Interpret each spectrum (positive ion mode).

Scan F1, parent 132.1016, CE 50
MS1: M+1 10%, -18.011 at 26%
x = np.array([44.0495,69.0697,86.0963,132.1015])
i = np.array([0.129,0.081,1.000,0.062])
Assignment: Likely Leucine, CC(C)CC(N)C(=O)O or a close isomer (C6H13NO2, [M+H]+). Likely class: Carboxylic acids and derivatives. It comes off at 11.9 min.
Fragment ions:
- 132.1015: precursor
- 86.0963: C5H12N+
- 69.0697: C5H9+
- 44.0495: C2H6N+
Candidates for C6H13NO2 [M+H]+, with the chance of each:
- Leucine, CC(C)CC(N)C(=O)O 0.82
- not listed 0.18

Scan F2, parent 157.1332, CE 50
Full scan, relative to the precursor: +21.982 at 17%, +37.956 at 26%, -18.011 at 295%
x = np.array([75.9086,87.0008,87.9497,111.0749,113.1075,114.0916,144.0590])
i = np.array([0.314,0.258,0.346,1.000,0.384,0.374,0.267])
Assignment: The ion is C8H17N2O+. This scan alone may not settle the call. Some main peaks are unassigned, so the spectrum may be mixed. It comes off at 11.9 min.

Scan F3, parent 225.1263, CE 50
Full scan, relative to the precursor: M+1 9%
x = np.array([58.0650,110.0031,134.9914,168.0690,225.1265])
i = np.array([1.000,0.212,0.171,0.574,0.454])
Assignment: Tentative composition C8H21N2O3S+. It comes off at 11.9 min.
Fragment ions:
- 225.1265: precursor
- 168.0690: C5H14NO3S+
- 58.0650: C3H8N+

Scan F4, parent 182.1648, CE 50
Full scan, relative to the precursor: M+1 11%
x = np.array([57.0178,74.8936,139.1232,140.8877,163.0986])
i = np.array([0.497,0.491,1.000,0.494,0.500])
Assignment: Tentative composition C10H20N3+. Some main peaks are unassigned, so the spectrum may be mixed. It comes off at 11.9 min.

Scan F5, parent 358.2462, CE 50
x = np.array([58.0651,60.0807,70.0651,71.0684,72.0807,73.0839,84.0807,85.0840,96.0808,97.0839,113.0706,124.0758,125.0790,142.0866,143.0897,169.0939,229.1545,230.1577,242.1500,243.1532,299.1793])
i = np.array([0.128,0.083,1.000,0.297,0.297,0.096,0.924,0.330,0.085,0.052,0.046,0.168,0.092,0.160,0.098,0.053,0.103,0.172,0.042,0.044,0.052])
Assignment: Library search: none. No formula scored well. Fragments with one fitting formula: 124.0758 C7H10NO+, 96.0808 C6H10N+, 84.0807 C5H10N+, 72.0807 C4H10N+, 70.0651 C4H8N+, 60.0807 C3H10N+, 58.0651 C3H8N+. The spectrum may be mixed. It comes off at 11.9 min.

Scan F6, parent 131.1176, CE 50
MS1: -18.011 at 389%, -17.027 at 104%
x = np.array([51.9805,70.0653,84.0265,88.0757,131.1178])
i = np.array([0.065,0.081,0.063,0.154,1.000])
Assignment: [M+H]+ of C6H14N2O; best candidate, uncertain: 1-Piperazineethanol, OCCN1CCNCC1. It comes off at 11.9 min.
Fragment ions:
- 131.1178: precursor
- 88.0757: C4H10NO+
- 70.0653: C4H8N+
Candidates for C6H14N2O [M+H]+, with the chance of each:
- 1-Piperazineethanol, OCCN1CCNCC1 0.52
- not listed 0.48

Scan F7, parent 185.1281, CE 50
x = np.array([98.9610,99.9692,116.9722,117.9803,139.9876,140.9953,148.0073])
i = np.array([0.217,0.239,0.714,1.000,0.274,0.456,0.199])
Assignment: The ion is C9H17N2O2+. This scan alone may not settle the call. Some main peaks are unassigned, so the spectrum may be mixed. The spectrum may be mixed. It comes off at 11.9 min.

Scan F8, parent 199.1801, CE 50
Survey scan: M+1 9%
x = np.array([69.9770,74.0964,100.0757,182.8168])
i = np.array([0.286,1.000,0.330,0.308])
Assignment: Likely formula C11H22N2O ([M+H]+, ion C11H23N2O+). Likely class: Organic carbonic acids and derivatives. It comes off at 11.9 min.
Fragment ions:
- 100.0757: C5H10NO+
- 74.0964: C4H12N+
Candidates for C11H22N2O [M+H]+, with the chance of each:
- 3-cyclohexyl-1,1-diethylurea, CCN(CC)C(=O)NC1CCCCC1 0.37
- not listed 0.63

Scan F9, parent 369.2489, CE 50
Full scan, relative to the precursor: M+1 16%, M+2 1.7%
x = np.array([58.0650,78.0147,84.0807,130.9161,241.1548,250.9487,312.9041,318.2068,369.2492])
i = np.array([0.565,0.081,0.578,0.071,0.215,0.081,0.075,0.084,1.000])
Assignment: Tentative composition C18H33N4O4+. It comes off at 11.9 min.
Fragment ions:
- 369.2492: precursor
- 241.1548: C12H21N2O3+
- 84.0807: C5H10N+
- 58.0650: C3H8N+

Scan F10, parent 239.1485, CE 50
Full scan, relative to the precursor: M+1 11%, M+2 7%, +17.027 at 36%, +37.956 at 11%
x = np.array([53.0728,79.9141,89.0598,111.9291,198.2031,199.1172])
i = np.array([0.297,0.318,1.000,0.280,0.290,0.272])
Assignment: Tentative composition C10H23O6+. It comes off at 11.9 min.

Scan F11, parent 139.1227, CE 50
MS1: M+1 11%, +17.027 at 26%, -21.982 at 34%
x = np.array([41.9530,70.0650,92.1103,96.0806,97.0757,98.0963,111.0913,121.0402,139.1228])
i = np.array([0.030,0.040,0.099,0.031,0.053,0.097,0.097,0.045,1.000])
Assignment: The ion is C8H15N2+. It comes off at 11.9 min.
Fragment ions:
- 139.1228: precursor
- 111.0913: C6H11N2+
- 98.0963: C6H12N+
- 97.0757: C5H9N2+
- 96.0806: C6H10N+
- 70.0650: C4H8N+

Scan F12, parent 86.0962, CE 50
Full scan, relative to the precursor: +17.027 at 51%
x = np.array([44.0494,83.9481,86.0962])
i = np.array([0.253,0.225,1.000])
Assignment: Likely formula C5H11N ([M+H]+, ion C5H12N+). This scan alone may not settle the call. It comes off at 11.9 min.
Fragment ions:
- 86.0962: precursor
- 44.0494: C2H6N+
Candidates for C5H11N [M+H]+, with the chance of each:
- Piperidine, C1CCNCC1 0.33
- Cyclopentylamine, NC1CCCC1 0.03
- not listed 0.64

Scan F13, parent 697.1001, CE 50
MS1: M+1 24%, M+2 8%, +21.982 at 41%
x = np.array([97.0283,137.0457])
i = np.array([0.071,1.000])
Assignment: The ion is C20H27N8O16P2+. This scan alone may not settle the call. It comes off at 11.9 min.
Fragment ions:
- 137.0457: C5H5N4O+
- 97.0283: C5H5O2+
Candidates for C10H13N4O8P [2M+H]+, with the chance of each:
- Inosine-5'-monophosphate, O=c1nc[nH]c2c1ncn2C1OC(COP(=O)(O)O)C(O)C1O 0.30
- not listed 0.70

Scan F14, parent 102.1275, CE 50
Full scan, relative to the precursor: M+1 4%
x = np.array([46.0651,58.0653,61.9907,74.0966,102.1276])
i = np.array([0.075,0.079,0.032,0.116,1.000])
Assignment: Likely Triethylamine, CCN(CC)CC (C6H15N, [M+H]+). Likely class: Organonitrogen compounds. It comes off at 11.9 min.
Fragment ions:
- 102.1276: precursor
- 74.0966: C4H12N+
- 58.0653: C3H8N+
- 46.0651: C2H8N+
Candidates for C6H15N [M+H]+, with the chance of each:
- Triethylamine, CCN(CC)CC 0.71
- not listed 0.29

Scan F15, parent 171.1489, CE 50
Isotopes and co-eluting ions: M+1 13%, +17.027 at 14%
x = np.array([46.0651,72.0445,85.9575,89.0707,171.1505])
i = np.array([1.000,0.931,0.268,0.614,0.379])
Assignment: Likely formula C9H18N2O ([M+H]+, ion C9H19N2O+). Likely class: Organic carbonic acids and derivatives. It comes off at 11.9 min.
Fragment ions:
- 171.1505: precursor
- 89.0707: C3H9N2O+
- 72.0445: C3H6NO+
- 46.0651: C2H8N+
Candidates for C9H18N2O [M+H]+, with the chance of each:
- 3-Cyclohexyl-1,1-dimethylurea, CN(C)C(=O)NC1CCCCC1 0.11
- 1-Cyclohexyl-3-ethylurea, CCNC(=O)NC1CCCCC1 0.06
- not listed 0.83

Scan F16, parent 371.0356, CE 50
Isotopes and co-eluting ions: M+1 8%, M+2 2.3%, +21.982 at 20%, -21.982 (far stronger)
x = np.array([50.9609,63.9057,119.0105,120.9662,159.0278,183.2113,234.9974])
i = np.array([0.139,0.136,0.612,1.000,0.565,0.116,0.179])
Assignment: Likely Inosine-5'-monophosphate, O=c1nc[nH]c2c1ncn2C1OC(COP(=O)(O)O)C(O)C1O (C10H13N4O8P, [M+Na]+). Some main peaks are unassigned, so the spectrum may be mixed. It comes off at 12.0 min.

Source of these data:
Instrument: Thermo Orbitrap Exploris 240
Run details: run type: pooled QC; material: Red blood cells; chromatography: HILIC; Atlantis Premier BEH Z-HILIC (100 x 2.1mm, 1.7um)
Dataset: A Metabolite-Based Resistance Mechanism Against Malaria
